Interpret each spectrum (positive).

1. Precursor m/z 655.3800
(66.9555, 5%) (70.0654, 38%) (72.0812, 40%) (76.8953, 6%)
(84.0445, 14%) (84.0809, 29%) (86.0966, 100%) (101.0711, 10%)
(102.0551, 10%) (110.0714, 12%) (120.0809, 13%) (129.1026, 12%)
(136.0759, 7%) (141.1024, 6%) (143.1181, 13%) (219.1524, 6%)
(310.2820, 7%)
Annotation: Fragments with one fitting formula: 129.1026 C6H13N2O+, 120.0809 C8H10N+, 110.0714 C5H8N3+, 102.0551 C4H8NO2+, 101.0711 C4H9N2O+, 86.0966 C5H12N+, 84.0809 C5H10N+, 84.0445 C4H6NO+, 72.0812 C4H10N+, 70.0654 C4H8N+. Possible markers: 86.0966 (leucine or isoleucine immonium), 84.0809 (lysine or pipecolate immonium), 70.0654 (proline immonium). No confident formula. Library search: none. Retention time: 4.0 min.

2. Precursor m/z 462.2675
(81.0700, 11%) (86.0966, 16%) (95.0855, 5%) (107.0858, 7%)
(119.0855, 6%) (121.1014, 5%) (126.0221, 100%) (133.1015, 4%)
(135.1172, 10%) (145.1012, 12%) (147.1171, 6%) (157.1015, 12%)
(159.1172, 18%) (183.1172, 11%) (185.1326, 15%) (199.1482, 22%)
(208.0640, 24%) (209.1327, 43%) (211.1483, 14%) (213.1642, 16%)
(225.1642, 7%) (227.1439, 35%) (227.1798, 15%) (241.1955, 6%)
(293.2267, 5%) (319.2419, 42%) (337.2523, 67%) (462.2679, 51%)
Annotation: Tentative composition C26H40NO4S+. Confidence 0.64. Retention time: 4.1 min.
Peaks: 81.0700: C6H9+; 86.0966: C5H12N+; 95.0855: C7H11+; 107.0858: C8H11+; 119.0855: C9H11+; 121.1014: C9H13+; 126.0221: C2H8NO3S+; 133.1015: C10H13+; 135.1172: C10H15+; 145.1012: C11H13+; 147.1171: C11H15+; 157.1015: C12H13+; 159.1172: C12H15+; 183.1172: C14H15+; 185.1326: C14H17+; 199.1482: C15H19+; 208.0640: C7H14NO4S+; 209.1327: C16H17+; 211.1483: C16H19+; 213.1642: C16H21+; 225.1642: C17H21+; 227.1439: C16H19O+; 227.1798: C17H23+; 241.1955: C18H25+; 293.2267: C22H29+ (C4H11NO4S lost); 319.2419: C24H31+ (C2H9NO4S lost); 337.2523: C24H33O+ (C2H7NO3S lost); 462.2679: C26H40NO4S+ (precursor)

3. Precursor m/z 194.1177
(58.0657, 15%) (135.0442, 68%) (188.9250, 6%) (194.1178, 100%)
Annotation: Tentatively (4-carboxyphenyl)methyl-trimethylazanium, C[N+](C)(C)Cc1ccc(C(=O)O)cc1 (C11H16NO2, [M]+). Confidence 0.57. Retention time: 4.2 min.
Possible structures for C11H16NO2 [M]+ (probability): (4-carboxyphenyl)methyl-trimethylazanium, C[N+](C)(C)Cc1ccc(C(=O)O)cc1: 0.57; (3-carboxyphenyl)methyl-trimethylazanium, C[N+](C)(C)Cc1cccc(C(=O)O)c1: 0.06; not listed: 0.37
Peaks: 58.0657: C3H8N+ (C8H8O2 lost); 135.0442: C8H7O2+ (C3H9N lost); 194.1178: C11H16NO2+ (precursor)

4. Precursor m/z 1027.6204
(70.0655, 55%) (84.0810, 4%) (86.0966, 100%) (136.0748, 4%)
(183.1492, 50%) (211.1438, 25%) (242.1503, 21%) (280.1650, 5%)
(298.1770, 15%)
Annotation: Fragments with one fitting formula: 86.0966 C5H12N+, 70.0655 C4H8N+. Possible markers: 86.0966 (leucine or isoleucine immonium), 70.0655 (proline immonium). No confident formula. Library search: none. Retention time: 4.4 min.

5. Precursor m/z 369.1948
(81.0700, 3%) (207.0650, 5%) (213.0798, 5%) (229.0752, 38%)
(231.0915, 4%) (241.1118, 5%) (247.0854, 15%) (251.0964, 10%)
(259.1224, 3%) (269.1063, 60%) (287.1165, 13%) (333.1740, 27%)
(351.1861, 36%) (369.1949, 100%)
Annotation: Tentative composition C17H29N4O3S+. This scan alone may not settle the call. Confidence 0.68. Retention time: 4.4 min.
Peaks: 81.0700: C6H9+; 213.0798: C8H13N4OS+ (C9H16O2 lost); 229.0752: C8H13N4O2S+ (C9H16O lost); 231.0915: C8H15N4O2S+ (C9H14O lost); 241.1118: C10H17N4OS+ (C7H12O2 lost); 247.0854: C8H15N4O3S+ (C9H14 lost); 251.0964: C11H15N4OS+ (C6H14O2 lost); 259.1224: C10H19N4O2S+ (C7H10O lost); 269.1063: C11H17N4O2S+ (C6H12O lost); 287.1165: C11H19N4O3S+ (C6H10 lost); 333.1740: C17H25N4OS+ (2 H2O lost); 351.1861: C17H27N4O2S+ (H2O lost); 369.1949: C17H29N4O3S+ (precursor)

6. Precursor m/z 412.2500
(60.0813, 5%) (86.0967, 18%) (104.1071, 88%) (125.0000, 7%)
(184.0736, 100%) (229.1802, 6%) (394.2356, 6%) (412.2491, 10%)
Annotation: Ranked ion formulas (unconfirmed): C25H34NO4+ (score 0.73, explains 77%). Top candidate: [M+H]+ of C25H33NO4. If C25H34NO4+: assigned ions: 229.1802 C13H25O3+, 104.1071 C5H14NO+, 86.0967 C5H12N+, 60.0813 C3H10N+. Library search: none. Retention time: 4.4 min.

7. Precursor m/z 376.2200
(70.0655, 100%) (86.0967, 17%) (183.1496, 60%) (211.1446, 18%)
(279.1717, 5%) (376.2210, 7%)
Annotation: Fragments with one fitting formula: 86.0967 C5H12N+, 70.0655 C4H8N+. Possible markers: 86.0967 (leucine or isoleucine immonium), 70.0655 (proline immonium). No confident formula. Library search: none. Retention time: 4.4 min.

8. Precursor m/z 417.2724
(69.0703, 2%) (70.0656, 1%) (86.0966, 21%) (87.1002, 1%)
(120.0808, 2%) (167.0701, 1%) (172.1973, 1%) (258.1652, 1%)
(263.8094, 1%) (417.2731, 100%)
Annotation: Tentative composition C22H38N2NaO4+. This ion alone may not settle the call. Confidence 0.68. Retention time: 4.4 min.
Peaks: 69.0703: C5H9+; 70.0656: C4H8N+; 86.0966: C5H12N+; 120.0808: C8H10N+; 167.0701: C9H11O3+; 417.2731: C22H38N2NaO4+ (precursor)

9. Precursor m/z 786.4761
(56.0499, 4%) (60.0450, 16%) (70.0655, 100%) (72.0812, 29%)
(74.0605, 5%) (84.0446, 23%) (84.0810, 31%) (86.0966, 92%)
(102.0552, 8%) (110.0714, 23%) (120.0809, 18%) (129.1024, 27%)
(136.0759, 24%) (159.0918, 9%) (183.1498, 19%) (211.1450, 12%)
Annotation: [M+H]+ of C40H63N7O9; a weak lead is CCC(C)C(NC(=O)C(N)CC(C)C)C(=O)NC(Cc1ccccc1)C(=O)NC(CO)C(=O)N1CCCC1C(=O)NC(C(=O)N1CCCC1C(=O)O)C(C)CC or something close to it. This scan alone may not settle the call. Confidence 0.51. Retention time: 4.4 min.
Peaks: 56.0499: C3H6N+; 60.0450: C2H6NO+; 70.0655: C4H8N+; 72.0812: C4H10N+; 74.0605: C3H8NO+; 84.0446: C4H6NO+; 84.0810: C5H10N+; 86.0966: C5H12N+; 102.0552: C4H8NO2+; 110.0714: C5H8N3+; 120.0809: C8H10N+; 129.1024: C6H13N2O+; 136.0759: C8H10NO+; 159.0918: C10H11N2+; 183.1498: C10H19N2O+; 211.1450: C11H19N2O2+

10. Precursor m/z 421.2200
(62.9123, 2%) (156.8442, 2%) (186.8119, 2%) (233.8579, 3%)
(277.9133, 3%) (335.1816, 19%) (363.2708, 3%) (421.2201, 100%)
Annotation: Tentative composition C21H34NaO7+. This scan alone may not settle the call. Retention time: 4.5 min.

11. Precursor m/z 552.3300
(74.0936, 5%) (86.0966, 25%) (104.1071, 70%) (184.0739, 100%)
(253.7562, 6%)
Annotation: A weak lead: LPC 18:2;O2, C26H50NO9P, [M+H]+. Confidence 0.91. Retention time: 4.5 min.
Peaks: 86.0966: C5H12N+; 104.1071: C5H14NO+; 184.0739: C5H15NO4P+

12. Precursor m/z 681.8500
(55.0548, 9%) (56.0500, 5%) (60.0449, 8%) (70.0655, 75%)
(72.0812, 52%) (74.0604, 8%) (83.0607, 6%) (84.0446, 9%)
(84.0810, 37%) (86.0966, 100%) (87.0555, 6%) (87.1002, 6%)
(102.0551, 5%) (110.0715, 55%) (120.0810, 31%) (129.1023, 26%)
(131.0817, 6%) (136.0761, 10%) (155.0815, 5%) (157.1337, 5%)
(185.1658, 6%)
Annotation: Fragments with one fitting formula: 136.0761 C8H10NO+, 131.0817 C5H11N2O2+, 120.0810 C8H10N+, 110.0715 C5H8N3+, 102.0551 C4H8NO2+, 87.0555 C3H7N2O+, 86.0966 C5H12N+, 84.0810 C5H10N+, 84.0446 C4H6NO+, 83.0607 C4H7N2+, 74.0604 C3H8NO+, 72.0812 C4H10N+, 70.0655 C4H8N+, 60.0449 C2H6NO+, 55.0548 C4H7+. Possible markers: 120.0810 (phenylalanine immonium), 110.0715 (histidine immonium), 86.0966 (leucine or isoleucine immonium). No confident formula. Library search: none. Retention time: 4.5 min.

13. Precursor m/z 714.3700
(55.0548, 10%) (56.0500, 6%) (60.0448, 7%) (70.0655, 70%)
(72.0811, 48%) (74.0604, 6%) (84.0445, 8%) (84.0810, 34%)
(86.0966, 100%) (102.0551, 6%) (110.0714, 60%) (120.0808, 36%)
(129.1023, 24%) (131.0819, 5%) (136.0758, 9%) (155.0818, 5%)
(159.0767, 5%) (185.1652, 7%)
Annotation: Fragments with one fitting formula: 131.0819 C5H11N2O2+, 120.0808 C8H10N+, 110.0714 C5H8N3+, 102.0551 C4H8NO2+, 86.0966 C5H12N+, 84.0810 C5H10N+, 84.0445 C4H6NO+, 74.0604 C3H8NO+, 72.0811 C4H10N+, 70.0655 C4H8N+, 60.0448 C2H6NO+, 56.0500 C3H6N+, 55.0548 C4H7+. Possible markers: 120.0808 (phenylalanine immonium), 110.0714 (histidine immonium), 86.0966 (leucine or isoleucine immonium). No confident formula. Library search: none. Retention time: 4.6 min.

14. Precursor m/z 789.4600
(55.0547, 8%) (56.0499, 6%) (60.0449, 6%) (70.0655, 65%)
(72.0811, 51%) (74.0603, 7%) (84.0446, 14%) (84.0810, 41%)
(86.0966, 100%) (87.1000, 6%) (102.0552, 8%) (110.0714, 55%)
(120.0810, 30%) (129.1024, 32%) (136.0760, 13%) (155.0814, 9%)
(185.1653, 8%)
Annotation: Fragments with one fitting formula: 136.0760 C8H10NO+, 120.0810 C8H10N+, 110.0714 C5H8N3+, 102.0552 C4H8NO2+, 86.0966 C5H12N+, 84.0810 C5H10N+, 84.0446 C4H6NO+, 74.0603 C3H8NO+, 72.0811 C4H10N+, 70.0655 C4H8N+, 60.0449 C2H6NO+, 56.0499 C3H6N+, 55.0547 C4H7+. Possible markers: 120.0810 (phenylalanine immonium), 110.0714 (histidine immonium), 86.0966 (leucine or isoleucine immonium). No confident formula. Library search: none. Retention time: 4.6 min.

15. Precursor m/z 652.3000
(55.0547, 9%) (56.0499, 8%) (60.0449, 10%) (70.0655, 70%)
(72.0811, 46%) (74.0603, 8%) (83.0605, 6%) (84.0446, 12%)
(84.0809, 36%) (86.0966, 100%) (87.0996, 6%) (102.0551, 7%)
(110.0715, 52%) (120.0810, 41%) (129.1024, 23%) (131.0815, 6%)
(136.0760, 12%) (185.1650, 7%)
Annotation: Fragments with one fitting formula: 136.0760 C8H10NO+, 131.0815 C5H11N2O2+, 120.0810 C8H10N+, 110.0715 C5H8N3+, 102.0551 C4H8NO2+, 86.0966 C5H12N+, 84.0809 C5H10N+, 84.0446 C4H6NO+, 83.0605 C4H7N2+, 74.0603 C3H8NO+, 72.0811 C4H10N+, 70.0655 C4H8N+, 60.0449 C2H6NO+, 56.0499 C3H6N+, 55.0547 C4H7+. Possible markers: 120.0810 (phenylalanine immonium), 110.0715 (histidine immonium), 86.0966 (leucine or isoleucine immonium). No confident formula. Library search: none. Retention time: 4.6 min.

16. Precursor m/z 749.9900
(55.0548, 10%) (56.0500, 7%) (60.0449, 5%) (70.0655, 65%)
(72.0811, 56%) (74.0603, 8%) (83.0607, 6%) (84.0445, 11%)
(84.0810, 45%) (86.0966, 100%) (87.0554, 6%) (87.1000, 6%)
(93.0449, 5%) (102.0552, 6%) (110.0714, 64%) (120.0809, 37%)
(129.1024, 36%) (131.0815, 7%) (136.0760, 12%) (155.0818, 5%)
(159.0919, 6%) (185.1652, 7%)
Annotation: Fragments with one fitting formula: 159.0919 C10H11N2+, 136.0760 C8H10NO+, 131.0815 C5H11N2O2+, 120.0809 C8H10N+, 110.0714 C5H8N3+, 102.0552 C4H8NO2+, 93.0449 C5H5N2+, 87.0554 C3H7N2O+, 86.0966 C5H12N+, 84.0810 C5H10N+, 84.0445 C4H6NO+, 83.0607 C4H7N2+, 74.0603 C3H8NO+, 72.0811 C4H10N+, 70.0655 C4H8N+, 60.0449 C2H6NO+, 56.0500 C3H6N+, 55.0548 C4H7+. Possible markers: 120.0809 (phenylalanine immonium), 110.0714 (histidine immonium), 86.0966 (leucine or isoleucine immonium). No confident formula. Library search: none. Retention time: 4.6 min.

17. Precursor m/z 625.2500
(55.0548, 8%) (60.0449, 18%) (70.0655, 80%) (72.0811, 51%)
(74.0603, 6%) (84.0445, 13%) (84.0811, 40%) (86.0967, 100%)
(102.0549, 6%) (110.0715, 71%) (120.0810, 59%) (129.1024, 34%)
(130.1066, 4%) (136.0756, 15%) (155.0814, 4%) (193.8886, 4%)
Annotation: Fragments with one fitting formula: 120.0810 C8H10N+, 102.0549 C4H8NO2+, 86.0967 C5H12N+, 84.0811 C5H10N+, 84.0445 C4H6NO+, 74.0603 C3H8NO+, 72.0811 C4H10N+, 70.0655 C4H8N+, 60.0449 C2H6NO+, 55.0548 C4H7+. Possible markers: 120.0810 (phenylalanine immonium), 86.0967 (leucine or isoleucine immonium), 84.0811 (lysine or pipecolate immonium). No confident formula. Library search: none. Retention time: 4.6 min.

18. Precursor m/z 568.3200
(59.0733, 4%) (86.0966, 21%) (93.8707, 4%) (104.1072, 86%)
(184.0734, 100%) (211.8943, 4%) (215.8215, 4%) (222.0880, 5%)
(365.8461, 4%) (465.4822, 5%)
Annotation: Fragments with one fitting formula: 104.1072 C5H14NO+, 86.0966 C5H12N+. Possible markers: 104.1072 (choline). No confident formula. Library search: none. Retention time: 4.7 min.

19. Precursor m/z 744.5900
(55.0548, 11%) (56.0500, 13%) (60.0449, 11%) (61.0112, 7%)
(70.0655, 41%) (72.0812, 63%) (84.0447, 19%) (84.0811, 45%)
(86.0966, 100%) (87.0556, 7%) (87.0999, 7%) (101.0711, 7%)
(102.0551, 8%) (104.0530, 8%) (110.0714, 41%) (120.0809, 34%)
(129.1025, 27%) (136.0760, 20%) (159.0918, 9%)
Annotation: Fragments with one fitting formula: 159.0918 C10H11N2+, 136.0760 C8H10NO+, 129.1025 C6H13N2O+, 120.0809 C8H10N+, 110.0714 C5H8N3+, 102.0551 C4H8NO2+, 101.0711 C4H9N2O+, 87.0556 C3H7N2O+, 86.0966 C5H12N+, 84.0811 C5H10N+, 84.0447 C4H6NO+, 72.0812 C4H10N+, 70.0655 C4H8N+, 60.0449 C2H6NO+, 56.0500 C3H6N+, 55.0548 C4H7+. Possible markers: 136.0760 (tyrosine immonium), 120.0809 (phenylalanine immonium), 110.0714 (histidine immonium). Ranked ion formulas (unconfirmed): C41H82N3O6S+ (score 0.22, explains 97%). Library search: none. Retention time: 4.9 min.

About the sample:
Species: Mus musculus
MS platform: Q Exactive
Extract: methanol-water (1:1)
Method: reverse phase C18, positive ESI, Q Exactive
Material: stomach
Dataset: ABX 3D Mouse Plates 1-16
Keywords: 3DMouse
